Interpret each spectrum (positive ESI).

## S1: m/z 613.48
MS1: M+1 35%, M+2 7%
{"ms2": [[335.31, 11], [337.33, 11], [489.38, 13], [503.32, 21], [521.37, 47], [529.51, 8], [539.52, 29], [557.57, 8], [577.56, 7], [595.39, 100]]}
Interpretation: Ion formula probably C39H65O5+. This spectrum alone may not be enough to confirm it. Elutes at 43.0 min. Energy setting: 35.

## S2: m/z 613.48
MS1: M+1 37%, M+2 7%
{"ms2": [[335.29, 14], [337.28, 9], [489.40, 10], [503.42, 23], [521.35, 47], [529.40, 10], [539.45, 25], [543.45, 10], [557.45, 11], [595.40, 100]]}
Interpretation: Ion formula probably C39H65O5+. This spectrum alone may not be enough to confirm it. Elutes at 43.0 min. Energy setting: 35.

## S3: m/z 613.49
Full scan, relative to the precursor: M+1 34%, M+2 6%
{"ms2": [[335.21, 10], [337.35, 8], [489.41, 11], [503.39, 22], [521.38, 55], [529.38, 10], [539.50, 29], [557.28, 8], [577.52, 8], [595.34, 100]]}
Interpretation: Ion formula probably C39H65O5+. This spectrum alone may not be enough to confirm it. Elutes at 43.1 min. Energy setting: 35.

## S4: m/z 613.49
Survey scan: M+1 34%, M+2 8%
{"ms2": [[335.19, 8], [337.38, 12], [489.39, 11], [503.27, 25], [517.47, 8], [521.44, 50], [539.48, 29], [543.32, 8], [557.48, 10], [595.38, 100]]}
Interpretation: Ion formula probably C39H65O5+. This spectrum alone may not be enough to confirm it. Elutes at 43.2 min. Energy setting: 35.

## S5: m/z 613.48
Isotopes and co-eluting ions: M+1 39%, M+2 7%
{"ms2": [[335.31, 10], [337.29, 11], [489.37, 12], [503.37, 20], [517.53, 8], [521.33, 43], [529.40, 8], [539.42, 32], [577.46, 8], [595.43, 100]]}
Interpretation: Ion formula probably C39H65O5+. This spectrum alone may not be enough to confirm it. Elutes at 43.2 min. Energy setting: 35.

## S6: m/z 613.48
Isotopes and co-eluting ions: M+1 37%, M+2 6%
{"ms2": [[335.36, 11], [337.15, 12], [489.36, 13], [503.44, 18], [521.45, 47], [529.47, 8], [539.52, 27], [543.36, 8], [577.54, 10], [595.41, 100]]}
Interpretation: Ion formula probably C39H65O5+. This spectrum alone may not be enough to confirm it. Elutes at 43.3 min. Energy setting: 35.

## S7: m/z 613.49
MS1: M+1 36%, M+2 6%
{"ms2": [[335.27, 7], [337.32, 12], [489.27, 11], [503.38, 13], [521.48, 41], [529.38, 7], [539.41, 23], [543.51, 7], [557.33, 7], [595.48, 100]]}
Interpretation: Ion formula probably C39H65O5+. This spectrum alone may not be enough to confirm it. Elutes at 43.4 min. Energy setting: 35.

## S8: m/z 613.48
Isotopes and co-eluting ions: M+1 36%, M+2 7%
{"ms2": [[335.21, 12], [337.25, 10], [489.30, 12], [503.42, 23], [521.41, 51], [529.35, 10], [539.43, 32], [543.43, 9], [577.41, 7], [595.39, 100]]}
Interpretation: Ion formula probably C39H65O5+. This spectrum alone may not be enough to confirm it. Elutes at 43.5 min. Energy setting: 35.

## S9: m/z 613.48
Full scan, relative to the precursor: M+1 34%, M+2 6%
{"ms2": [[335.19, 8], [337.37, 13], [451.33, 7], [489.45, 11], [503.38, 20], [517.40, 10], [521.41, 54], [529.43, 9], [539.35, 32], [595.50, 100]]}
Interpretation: Ion formula probably C39H65O5+. This spectrum alone may not be enough to confirm it. Elutes at 43.6 min. Energy setting: 35.

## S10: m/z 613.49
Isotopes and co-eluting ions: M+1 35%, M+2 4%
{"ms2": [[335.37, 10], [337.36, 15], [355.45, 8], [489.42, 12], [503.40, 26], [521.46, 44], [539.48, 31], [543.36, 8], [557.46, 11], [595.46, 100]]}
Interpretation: Ion formula probably C39H65O5+. This spectrum alone may not be enough to confirm it. Elutes at 43.7 min. Energy setting: 35.

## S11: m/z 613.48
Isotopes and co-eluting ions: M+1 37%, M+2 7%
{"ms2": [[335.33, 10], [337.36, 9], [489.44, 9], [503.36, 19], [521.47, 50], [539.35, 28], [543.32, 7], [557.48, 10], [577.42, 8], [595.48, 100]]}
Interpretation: Ion formula probably C39H65O5+. This spectrum alone may not be enough to confirm it. Elutes at 43.7 min. Energy setting: 35.

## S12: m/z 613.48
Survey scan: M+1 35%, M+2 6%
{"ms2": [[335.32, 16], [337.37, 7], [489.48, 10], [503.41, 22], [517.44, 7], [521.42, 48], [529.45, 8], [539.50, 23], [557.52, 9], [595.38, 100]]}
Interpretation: Ion formula probably C39H65O5+. This spectrum alone may not be enough to confirm it. Elutes at 43.7 min. Energy setting: 35.

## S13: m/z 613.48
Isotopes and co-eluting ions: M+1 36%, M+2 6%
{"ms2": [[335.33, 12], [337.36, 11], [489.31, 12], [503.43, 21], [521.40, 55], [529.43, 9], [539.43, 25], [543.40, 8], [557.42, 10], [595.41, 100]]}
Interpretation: Ion formula probably C39H65O5+. This spectrum alone may not be enough to confirm it. Elutes at 43.7 min. Energy setting: 35.

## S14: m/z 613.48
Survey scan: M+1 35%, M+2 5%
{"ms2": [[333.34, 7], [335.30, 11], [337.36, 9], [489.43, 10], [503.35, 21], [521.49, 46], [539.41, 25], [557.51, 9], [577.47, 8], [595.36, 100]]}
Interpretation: Ion formula probably C39H65O5+. This spectrum alone may not be enough to confirm it. Elutes at 43.8 min. Energy setting: 35.

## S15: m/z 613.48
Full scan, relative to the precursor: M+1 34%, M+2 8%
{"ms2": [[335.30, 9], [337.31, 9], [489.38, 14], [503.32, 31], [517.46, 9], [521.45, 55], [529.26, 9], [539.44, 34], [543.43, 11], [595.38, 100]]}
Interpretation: Ion formula probably C39H65O5+. This spectrum alone may not be enough to confirm it. Elutes at 43.8 min. Energy setting: 35.

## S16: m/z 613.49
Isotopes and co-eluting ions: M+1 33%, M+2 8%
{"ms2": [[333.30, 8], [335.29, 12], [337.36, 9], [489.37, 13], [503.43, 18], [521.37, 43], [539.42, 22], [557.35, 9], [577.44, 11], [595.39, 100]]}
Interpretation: Ion formula probably C39H65O5+. This spectrum alone may not be enough to confirm it. Elutes at 43.9 min. Energy setting: 35.

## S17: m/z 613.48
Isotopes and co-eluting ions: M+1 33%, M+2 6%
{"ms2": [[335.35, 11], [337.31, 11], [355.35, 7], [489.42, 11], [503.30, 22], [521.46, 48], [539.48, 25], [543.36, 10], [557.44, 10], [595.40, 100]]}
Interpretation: Ion formula probably C39H65O5+. This spectrum alone may not be enough to confirm it. Elutes at 44.0 min. Energy setting: 35.

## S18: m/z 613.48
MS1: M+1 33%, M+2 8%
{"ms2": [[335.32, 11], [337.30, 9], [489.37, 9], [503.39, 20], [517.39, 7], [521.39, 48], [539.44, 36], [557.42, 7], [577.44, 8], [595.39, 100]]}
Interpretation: Ion formula probably C39H65O5+. This spectrum alone may not be enough to confirm it. Elutes at 44.0 min. Energy setting: 35.

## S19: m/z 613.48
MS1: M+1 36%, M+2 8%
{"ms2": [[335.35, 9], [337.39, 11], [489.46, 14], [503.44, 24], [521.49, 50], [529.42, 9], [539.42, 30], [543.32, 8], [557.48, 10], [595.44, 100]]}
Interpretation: Ion formula probably C39H65O5+. This spectrum alone may not be enough to confirm it. Elutes at 44.0 min. Energy setting: 35.

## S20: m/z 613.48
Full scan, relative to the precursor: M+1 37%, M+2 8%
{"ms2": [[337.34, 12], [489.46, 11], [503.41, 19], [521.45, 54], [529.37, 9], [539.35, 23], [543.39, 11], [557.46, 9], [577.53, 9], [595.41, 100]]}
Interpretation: Ion formula probably C39H65O5+. This spectrum alone may not be enough to confirm it. Elutes at 44.1 min. Energy setting: 35.

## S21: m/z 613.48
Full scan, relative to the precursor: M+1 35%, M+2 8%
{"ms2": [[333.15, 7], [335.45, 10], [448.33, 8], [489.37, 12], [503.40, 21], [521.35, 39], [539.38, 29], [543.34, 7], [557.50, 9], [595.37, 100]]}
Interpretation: Ion formula probably C39H65O5+. This spectrum alone may not be enough to confirm it. Elutes at 44.2 min. Energy setting: 35.

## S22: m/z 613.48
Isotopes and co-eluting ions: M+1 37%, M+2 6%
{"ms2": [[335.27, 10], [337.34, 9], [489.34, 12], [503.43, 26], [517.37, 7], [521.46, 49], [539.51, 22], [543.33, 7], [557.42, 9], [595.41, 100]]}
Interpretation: Ion formula probably C39H65O5+. This spectrum alone may not be enough to confirm it. Elutes at 44.2 min. Energy setting: 35.

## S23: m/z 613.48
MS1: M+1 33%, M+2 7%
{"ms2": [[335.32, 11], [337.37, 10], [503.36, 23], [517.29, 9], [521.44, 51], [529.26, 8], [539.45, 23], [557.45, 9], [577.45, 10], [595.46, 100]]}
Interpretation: Ion formula probably C39H65O5+. This spectrum alone may not be enough to confirm it. Elutes at 44.3 min. Energy setting: 35.

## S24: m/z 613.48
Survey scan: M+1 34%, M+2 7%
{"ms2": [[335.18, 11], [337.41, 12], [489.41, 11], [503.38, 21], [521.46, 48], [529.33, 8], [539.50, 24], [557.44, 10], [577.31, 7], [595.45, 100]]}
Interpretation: Ion formula probably C39H65O5+. This spectrum alone may not be enough to confirm it. Elutes at 44.3 min. Energy setting: 35.

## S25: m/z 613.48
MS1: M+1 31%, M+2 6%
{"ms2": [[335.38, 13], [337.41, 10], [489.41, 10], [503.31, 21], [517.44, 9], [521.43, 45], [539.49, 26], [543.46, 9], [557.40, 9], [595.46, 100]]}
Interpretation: Ion formula probably C39H65O5+. This spectrum alone may not be enough to confirm it. Elutes at 44.3 min. Energy setting: 35.

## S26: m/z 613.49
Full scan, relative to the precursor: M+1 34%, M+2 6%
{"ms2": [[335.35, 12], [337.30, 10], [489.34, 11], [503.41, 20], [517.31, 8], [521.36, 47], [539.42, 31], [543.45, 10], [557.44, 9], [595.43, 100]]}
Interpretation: Ion formula probably C39H65O5+. This spectrum alone may not be enough to confirm it. Elutes at 44.4 min. Energy setting: 35.

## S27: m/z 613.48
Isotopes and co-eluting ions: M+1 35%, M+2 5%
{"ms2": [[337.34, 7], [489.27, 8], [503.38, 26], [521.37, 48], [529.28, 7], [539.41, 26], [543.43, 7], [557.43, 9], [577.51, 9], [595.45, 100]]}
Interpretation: Ion formula probably C39H65O5+. This spectrum alone may not be enough to confirm it. Elutes at 44.5 min. Energy setting: 35.

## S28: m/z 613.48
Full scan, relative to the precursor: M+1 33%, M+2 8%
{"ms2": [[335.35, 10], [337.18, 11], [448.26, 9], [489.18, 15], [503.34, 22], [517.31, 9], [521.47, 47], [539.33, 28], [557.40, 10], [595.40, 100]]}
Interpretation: Ion formula probably C39H65O5+. This spectrum alone may not be enough to confirm it. Elutes at 44.5 min. Energy setting: 35.

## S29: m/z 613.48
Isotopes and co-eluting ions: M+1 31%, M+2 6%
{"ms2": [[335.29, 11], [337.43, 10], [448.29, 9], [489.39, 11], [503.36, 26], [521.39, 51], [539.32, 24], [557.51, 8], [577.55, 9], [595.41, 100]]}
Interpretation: Ion formula probably C39H65O5+. This spectrum alone may not be enough to confirm it. Elutes at 44.5 min. Energy setting: 35.

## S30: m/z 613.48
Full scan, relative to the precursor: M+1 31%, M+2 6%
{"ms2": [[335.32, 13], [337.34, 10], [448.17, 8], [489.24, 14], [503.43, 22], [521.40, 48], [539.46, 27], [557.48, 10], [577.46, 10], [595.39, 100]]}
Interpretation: Ion formula probably C39H65O5+. This spectrum alone may not be enough to confirm it. Elutes at 44.6 min. Energy setting: 35.

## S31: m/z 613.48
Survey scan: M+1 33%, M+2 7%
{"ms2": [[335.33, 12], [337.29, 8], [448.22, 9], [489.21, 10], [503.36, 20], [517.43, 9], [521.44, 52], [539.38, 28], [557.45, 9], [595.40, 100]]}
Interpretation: Ion formula probably C39H65O5+. This spectrum alone may not be enough to confirm it. Elutes at 44.6 min. Energy setting: 35.

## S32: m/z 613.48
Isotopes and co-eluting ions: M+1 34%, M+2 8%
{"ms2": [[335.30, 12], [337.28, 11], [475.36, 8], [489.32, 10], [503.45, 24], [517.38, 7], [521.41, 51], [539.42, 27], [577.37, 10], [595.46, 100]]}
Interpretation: Ion formula probably C39H65O5+. This spectrum alone may not be enough to confirm it. Elutes at 44.6 min. Energy setting: 35.

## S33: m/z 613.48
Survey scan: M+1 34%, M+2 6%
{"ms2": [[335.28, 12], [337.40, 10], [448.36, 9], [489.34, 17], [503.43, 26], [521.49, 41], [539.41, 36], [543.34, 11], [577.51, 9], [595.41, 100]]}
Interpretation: Ion formula probably C39H65O5+. This spectrum alone may not be enough to confirm it. Elutes at 44.7 min. Energy setting: 35.

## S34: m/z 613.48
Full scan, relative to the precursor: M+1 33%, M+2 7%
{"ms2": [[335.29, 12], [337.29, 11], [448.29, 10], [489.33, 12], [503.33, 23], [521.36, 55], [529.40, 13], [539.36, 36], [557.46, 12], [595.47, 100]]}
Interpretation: Ion formula probably C39H65O5+. This spectrum alone may not be enough to confirm it. Elutes at 44.7 min. Energy setting: 35.
